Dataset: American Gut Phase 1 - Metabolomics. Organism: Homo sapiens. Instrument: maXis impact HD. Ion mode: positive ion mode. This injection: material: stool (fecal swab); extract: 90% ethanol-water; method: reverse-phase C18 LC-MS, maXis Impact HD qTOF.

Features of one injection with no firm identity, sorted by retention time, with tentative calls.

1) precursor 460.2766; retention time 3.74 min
243.1514:139 221.1363:270 210.1170:152 199.1282:260 188.1065:163[C12H14NO+] 177.1116:793 155.0997:397 146.0943:138 133.0860:971 124.0809:282 102.0670:246 89.0592:999[C4H9O2+] 87.0424:135 80.0544:349
Call: Ion C19H42NO11+, likely [M+NH4]+ of C19H38O11; structure open. This scan alone may not settle the call. (p = 0.73).
Chance of each structure for C19H38O11 [M+NH4]+: O=C(O)CCOCCOCCOCCOCCOCCOCCOCCOCCO: 0.38 | COC(=O)COCCOCCOCCOCCOCCOCCOCCOCCO: 0.04 | something else: 0.58

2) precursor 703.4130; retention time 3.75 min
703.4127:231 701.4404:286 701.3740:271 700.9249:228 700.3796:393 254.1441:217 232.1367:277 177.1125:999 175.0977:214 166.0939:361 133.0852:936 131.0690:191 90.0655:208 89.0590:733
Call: Best ion formula, uncertain: C32H63O16+. This ion alone may not settle the call.

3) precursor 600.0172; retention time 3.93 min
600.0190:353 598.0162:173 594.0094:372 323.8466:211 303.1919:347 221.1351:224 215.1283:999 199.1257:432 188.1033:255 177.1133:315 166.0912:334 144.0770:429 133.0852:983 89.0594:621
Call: By mass alone: 144.0770 C5H10N3O2+, 89.0594 C4H9O2+. Often a marker: 89.0594 (polyethylene glycol unit); isomers are possible. No confident formula. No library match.

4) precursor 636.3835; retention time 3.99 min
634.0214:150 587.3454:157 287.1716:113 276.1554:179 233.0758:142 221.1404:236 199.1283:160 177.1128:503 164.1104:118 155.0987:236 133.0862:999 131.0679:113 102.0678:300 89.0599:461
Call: By mass alone: 89.0599 C4H9O2+. Often a marker: 89.0599 (polyethylene glycol unit); isomers are possible. No confident formula. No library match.

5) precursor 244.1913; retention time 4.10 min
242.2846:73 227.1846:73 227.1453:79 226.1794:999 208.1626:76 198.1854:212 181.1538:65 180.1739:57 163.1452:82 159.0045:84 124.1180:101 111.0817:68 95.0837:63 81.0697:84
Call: Tentatively N-Undecanoylglycine, CCCCCCCCCCC(=O)NCC(=O)O or a related isomer (C13H25NO3, [M+H]+).

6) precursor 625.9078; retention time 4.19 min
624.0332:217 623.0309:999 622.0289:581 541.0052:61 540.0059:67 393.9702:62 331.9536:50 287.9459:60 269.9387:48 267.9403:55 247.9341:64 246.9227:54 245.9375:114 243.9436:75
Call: Likely inorganic or metal-containing ion. (p = 0.65)

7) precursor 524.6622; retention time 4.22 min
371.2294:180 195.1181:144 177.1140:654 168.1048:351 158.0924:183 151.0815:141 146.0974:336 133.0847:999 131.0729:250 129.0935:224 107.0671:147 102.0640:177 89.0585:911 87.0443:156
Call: By mass alone: 158.0924 C6H12N3O2+, 87.0443 C4H7O2+. No confident formula. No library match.

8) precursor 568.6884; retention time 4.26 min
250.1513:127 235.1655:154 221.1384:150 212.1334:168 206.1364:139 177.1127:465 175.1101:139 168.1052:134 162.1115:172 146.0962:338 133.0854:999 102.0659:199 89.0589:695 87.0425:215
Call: By mass alone: 146.0962 C10H12N+, 102.0659 C3H8N3O+. No confident formula. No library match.

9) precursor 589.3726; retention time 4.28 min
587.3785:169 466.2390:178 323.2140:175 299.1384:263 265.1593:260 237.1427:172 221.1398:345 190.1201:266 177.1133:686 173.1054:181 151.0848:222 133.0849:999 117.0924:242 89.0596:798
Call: By mass alone: 89.0596 C4H9O2+. Often a marker: 89.0596 (polyethylene glycol unit); isomers are possible. No confident formula. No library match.

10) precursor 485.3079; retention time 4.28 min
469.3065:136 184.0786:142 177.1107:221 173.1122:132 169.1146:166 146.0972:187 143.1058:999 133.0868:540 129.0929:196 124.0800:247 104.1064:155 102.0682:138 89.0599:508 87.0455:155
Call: By mass alone: 146.0972 C10H12N+, 89.0599 C4H9O2+. Often a marker: 89.0599 (polyethylene glycol unit); isomers are possible. No confident formula. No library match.

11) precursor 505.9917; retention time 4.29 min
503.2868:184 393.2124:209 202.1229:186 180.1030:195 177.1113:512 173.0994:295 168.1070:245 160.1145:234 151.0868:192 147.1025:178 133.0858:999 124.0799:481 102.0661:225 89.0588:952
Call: By mass alone: 151.0868 C8H11N2O+, 102.0661 C3H8N3O+. No confident formula. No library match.

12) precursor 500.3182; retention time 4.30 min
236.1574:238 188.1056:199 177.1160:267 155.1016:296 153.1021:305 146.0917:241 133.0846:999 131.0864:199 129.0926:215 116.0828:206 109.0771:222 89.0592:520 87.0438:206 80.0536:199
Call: By mass alone: 131.0864 C10H11+, 89.0592 C4H9O2+, 87.0438 C4H7O2+. Often a marker: 89.0592 (polyethylene glycol unit); isomers are possible. No confident formula. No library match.

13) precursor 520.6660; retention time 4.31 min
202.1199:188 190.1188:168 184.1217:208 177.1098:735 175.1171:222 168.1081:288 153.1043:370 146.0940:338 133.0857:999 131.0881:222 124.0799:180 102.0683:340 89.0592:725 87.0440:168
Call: By mass alone: 89.0592 C4H9O2+, 87.0440 C4H7O2+. Often a marker: 89.0592 (polyethylene glycol unit); isomers are possible. No confident formula. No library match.

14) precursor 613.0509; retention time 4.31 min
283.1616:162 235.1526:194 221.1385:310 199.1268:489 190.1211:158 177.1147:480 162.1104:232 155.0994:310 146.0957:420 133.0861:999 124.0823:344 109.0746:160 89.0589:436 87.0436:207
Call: By mass alone: 87.0436 C4H7O2+. No confident formula. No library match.

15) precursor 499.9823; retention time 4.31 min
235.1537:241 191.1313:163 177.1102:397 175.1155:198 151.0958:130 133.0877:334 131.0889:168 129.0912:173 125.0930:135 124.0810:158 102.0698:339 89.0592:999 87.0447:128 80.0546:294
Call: By mass alone: 129.0912 C7H13O2+, 89.0592 C4H9O2+, 87.0447 C4H7O2+. Often a marker: 89.0592 (polyethylene glycol unit); isomers are possible. No confident formula. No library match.

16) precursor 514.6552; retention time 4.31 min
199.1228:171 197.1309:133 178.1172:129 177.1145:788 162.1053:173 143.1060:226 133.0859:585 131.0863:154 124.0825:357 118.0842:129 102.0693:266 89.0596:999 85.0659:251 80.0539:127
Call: By mass alone: 131.0863 C10H11+, 89.0596 C4H9O2+. Often a marker: 89.0596 (polyethylene glycol unit); isomers are possible. No confident formula. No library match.

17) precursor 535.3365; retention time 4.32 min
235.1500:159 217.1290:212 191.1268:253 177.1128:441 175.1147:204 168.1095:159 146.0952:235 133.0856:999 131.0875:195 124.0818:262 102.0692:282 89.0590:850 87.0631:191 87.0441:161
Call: By mass alone: 87.0441 C4H7O2+. No confident formula. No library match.

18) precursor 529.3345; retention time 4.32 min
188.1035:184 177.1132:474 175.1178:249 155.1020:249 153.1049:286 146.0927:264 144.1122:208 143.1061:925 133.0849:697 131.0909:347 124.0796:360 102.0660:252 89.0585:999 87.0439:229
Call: By mass alone: 146.0927 C5H12N3O2+, 102.0660 C3H8N3O+, 87.0439 C4H7O2+. No confident formula. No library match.

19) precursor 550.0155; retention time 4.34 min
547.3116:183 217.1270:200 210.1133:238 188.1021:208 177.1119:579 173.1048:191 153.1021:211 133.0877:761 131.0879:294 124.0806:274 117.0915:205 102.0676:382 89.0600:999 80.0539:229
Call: By mass alone: 117.0915 C6H13O2+, 89.0600 C4H9O2+. Often a marker: 89.0600 (polyethylene glycol unit); isomers are possible. No confident formula. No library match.

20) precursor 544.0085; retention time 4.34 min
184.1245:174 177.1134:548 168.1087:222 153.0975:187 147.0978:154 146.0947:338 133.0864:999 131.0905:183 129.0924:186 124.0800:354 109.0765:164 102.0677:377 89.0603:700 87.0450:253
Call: By mass alone: 109.0765 C6H9N2+, 89.0603 C4H9O2+. Often a marker: 89.0603 (polyethylene glycol unit); isomers are possible. No confident formula. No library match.

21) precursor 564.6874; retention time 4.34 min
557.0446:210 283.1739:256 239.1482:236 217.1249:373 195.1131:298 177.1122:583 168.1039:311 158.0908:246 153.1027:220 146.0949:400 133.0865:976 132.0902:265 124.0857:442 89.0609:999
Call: By mass alone: 153.1027 C8H13N2O+. No confident formula. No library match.

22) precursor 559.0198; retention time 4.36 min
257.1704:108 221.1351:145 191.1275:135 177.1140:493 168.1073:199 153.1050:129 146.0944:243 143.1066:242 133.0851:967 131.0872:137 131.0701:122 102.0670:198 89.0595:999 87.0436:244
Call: By mass alone: 89.0595 C4H9O2+, 87.0436 C4H7O2+. Often a marker: 89.0595 (polyethylene glycol unit); isomers are possible. No confident formula. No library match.

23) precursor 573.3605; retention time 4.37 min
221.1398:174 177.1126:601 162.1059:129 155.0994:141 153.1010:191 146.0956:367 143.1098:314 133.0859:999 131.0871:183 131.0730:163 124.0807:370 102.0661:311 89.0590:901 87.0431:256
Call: By mass alone: 102.0661 C3H8N3O+. No confident formula. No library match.

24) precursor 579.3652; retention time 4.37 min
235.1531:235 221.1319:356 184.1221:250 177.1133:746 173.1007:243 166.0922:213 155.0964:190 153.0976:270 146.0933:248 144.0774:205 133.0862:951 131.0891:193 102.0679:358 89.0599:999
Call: By mass alone: 89.0599 C4H9O2+. Often a marker: 89.0599 (polyethylene glycol unit); isomers are possible. No confident formula. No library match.

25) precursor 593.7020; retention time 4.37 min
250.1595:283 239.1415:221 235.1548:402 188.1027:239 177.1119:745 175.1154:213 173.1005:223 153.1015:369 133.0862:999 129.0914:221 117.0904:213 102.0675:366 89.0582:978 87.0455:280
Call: By mass alone: 129.0914 C7H13O2+. No confident formula. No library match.

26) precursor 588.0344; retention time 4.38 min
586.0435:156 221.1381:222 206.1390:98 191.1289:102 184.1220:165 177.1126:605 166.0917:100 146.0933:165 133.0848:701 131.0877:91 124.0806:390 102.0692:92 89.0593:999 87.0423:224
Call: By mass alone: 89.0593 C4H9O2+. Often a marker: 89.0593 (polyethylene glycol unit); isomers are possible. No confident formula. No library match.

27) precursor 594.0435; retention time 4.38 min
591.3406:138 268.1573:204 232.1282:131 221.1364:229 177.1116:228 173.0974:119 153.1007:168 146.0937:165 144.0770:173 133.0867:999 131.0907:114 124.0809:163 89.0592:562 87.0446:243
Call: By mass alone: 144.0770 C5H10N3O2+, 89.0592 C4H9O2+, 87.0446 C4H7O2+. Often a marker: 89.0592 (polyethylene glycol unit); isomers are possible. No confident formula. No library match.

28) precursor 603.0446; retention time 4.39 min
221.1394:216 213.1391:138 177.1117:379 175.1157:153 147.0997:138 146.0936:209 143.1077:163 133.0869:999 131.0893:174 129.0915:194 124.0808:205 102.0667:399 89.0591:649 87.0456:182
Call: By mass alone: 129.0915 C7H13O2+, 89.0591 C4H9O2+. Often a marker: 89.0591 (polyethylene glycol unit); isomers are possible. No confident formula. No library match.

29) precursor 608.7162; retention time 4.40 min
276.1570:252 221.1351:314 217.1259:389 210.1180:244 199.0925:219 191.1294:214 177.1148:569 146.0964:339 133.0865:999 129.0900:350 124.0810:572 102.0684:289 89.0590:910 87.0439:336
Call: By mass alone: 146.0964 C10H12N+, 87.0439 C4H7O2+. No confident formula. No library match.
